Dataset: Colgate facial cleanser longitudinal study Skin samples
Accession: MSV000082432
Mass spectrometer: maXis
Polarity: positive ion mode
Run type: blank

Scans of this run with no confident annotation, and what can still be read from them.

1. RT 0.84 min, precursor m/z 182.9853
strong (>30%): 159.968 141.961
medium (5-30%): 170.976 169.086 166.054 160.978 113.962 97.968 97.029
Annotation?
Reads as inorganic or metal-containing ion. Estimated probability 0.80.

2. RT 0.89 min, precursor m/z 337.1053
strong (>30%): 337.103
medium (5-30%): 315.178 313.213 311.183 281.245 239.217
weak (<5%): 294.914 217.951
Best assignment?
Tentative composition C18H18NaO5+. Another ion of the same compound would help confirm this.

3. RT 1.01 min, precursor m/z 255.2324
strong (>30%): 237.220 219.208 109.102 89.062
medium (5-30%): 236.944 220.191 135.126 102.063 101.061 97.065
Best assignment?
Likely formula C16H30O2 ([M+H]+, ion C16H31O2+).

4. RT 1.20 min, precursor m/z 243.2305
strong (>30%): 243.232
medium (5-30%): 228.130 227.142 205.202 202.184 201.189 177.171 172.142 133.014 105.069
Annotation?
Tentative composition C15H31O2+. This scan alone may not settle the call.

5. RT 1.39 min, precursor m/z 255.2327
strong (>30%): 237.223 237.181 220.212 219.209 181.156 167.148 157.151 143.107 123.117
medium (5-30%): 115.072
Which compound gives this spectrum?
Likely formula C16H30O2 ([M+H]+, ion C16H31O2+). Some main peaks are unassigned, so the spectrum may be mixed.

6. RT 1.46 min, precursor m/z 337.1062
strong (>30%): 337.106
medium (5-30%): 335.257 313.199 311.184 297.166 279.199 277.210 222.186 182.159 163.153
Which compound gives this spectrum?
Tentative composition C18H18NaO5+. Another ion of the same compound would help confirm this.

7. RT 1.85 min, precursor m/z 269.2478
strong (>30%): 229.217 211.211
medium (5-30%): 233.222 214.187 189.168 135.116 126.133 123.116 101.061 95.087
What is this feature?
Tentative composition C17H33O2+. Some main peaks are unassigned, so the spectrum may be mixed.

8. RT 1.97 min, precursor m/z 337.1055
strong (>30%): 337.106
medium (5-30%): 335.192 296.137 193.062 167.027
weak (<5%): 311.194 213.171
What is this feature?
Tentative composition C18H18NaO5+. Another ion of the same compound would help confirm this.

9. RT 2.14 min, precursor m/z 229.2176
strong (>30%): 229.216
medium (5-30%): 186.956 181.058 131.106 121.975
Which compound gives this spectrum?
Tentative composition C14H29O2+. This scan alone may not settle the call.

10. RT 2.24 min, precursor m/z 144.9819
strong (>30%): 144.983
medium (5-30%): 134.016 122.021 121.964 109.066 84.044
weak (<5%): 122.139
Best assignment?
Tentative composition C5H2N2NaS+. This scan alone may not settle the call.

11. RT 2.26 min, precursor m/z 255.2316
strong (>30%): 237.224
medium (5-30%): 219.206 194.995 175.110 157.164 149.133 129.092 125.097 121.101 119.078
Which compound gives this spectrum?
Likely formula C16H30O2 ([M+H]+, ion C16H31O2+).

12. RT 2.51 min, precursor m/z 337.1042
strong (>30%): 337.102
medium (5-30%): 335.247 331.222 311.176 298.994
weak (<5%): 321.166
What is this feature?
Tentative composition C18H18NaO5+. Another ion of the same compound would help confirm this.

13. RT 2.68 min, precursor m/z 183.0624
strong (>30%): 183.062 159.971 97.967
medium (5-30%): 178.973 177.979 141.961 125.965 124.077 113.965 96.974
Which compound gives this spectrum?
Composition C7H12NaO4+; not identified further. Another ion of the same compound would help confirm this. Some main peaks are unassigned, so the spectrum may be mixed.

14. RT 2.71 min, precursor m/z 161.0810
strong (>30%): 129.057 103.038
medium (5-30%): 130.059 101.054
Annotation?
Likely formula C7H12O4 ([M+H]+, ion C7H13O4+). Some main peaks are unassigned, so the spectrum may be mixed.

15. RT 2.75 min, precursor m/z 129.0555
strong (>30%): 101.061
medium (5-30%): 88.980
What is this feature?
Tentative composition C6H9O3+. This scan alone may not settle the call.

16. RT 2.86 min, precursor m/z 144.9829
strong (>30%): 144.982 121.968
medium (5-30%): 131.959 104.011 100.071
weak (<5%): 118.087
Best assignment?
Composition C5H2N2NaS+; not identified further. Some main peaks are unassigned, so the spectrum may be mixed.

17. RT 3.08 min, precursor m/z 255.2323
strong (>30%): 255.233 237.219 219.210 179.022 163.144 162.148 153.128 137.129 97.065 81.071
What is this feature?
Composition C16H31O2+; not identified further. Some main peaks are unassigned, so the spectrum may be mixed.

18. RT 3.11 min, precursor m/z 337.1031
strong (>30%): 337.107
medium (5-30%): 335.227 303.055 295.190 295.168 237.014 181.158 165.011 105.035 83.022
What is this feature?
Tentative composition C18H18NaO5+. Another ion of the same compound would help confirm this.

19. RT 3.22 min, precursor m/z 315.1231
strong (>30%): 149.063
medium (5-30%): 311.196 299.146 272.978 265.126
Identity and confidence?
Tentative composition C18H19O5+. This scan alone may not settle the call. Some main peaks are unassigned, so the spectrum may be mixed.

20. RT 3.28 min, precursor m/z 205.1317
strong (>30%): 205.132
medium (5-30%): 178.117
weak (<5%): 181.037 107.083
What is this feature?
Tentative composition C10H18N2NaO+. This scan alone may not settle the call.

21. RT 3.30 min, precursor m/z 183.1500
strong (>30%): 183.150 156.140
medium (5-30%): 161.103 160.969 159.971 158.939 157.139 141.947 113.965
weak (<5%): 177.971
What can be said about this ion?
Composition C10H19N2O+; not identified further. This scan alone may not settle the call.

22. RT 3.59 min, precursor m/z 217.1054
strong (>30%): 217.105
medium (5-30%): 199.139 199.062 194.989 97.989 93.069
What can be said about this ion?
Tentative composition C10H17O5+. This scan alone may not settle the call.

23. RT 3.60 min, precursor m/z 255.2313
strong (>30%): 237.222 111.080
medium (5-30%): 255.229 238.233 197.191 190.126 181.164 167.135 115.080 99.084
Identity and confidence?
Likely the lipid FA 16:1 (C16H30O2, [M+H]+).

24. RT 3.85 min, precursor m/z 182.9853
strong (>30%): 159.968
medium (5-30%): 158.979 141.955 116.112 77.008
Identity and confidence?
Reads as inorganic or metal-containing ion. This scan alone may not settle the call. Estimated probability 0.77.

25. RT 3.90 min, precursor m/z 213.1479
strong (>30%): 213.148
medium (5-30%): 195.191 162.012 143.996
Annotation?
Tentative composition C12H21O3+. This scan alone may not settle the call.

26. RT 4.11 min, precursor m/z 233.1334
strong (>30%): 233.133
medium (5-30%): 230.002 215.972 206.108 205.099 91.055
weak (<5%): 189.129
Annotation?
Composition C18H17+; not identified further. This scan alone may not settle the call.

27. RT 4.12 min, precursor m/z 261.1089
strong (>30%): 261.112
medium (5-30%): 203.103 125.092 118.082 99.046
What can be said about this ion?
Tentative composition C13H18NaO4+.

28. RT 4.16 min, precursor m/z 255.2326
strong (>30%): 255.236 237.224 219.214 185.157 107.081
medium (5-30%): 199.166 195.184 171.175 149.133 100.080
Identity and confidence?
Losses from the precursor: H2O to 237.224.

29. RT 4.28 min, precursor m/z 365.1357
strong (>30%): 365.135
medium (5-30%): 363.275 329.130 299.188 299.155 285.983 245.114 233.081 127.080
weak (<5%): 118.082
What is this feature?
Tentative composition C20H22NaO5+. Another ion of the same compound would help confirm this.

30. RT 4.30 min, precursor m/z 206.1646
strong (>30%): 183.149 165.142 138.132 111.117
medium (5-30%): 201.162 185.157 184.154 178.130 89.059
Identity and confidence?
Tentative composition C12H20N3+. Another ion of the same compound would help confirm this. Some main peaks are unassigned, so the spectrum may be mixed.

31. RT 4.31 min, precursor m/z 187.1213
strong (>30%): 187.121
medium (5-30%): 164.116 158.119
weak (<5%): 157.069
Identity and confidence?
Tentative composition C10H16N2Na+. Another ion of the same compound would help confirm this.

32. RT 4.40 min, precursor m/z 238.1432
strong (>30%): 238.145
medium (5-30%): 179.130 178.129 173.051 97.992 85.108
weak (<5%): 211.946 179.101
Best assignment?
Tentative composition C13H20NO3+. This scan alone may not settle the call.

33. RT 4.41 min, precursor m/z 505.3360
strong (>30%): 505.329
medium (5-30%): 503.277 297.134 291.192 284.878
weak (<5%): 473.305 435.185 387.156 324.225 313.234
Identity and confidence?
Tentative composition C24H50NaO9+. Another ion of the same compound would help confirm this.

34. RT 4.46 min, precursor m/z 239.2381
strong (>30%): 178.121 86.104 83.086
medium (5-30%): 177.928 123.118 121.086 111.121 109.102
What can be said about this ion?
Unassigned.
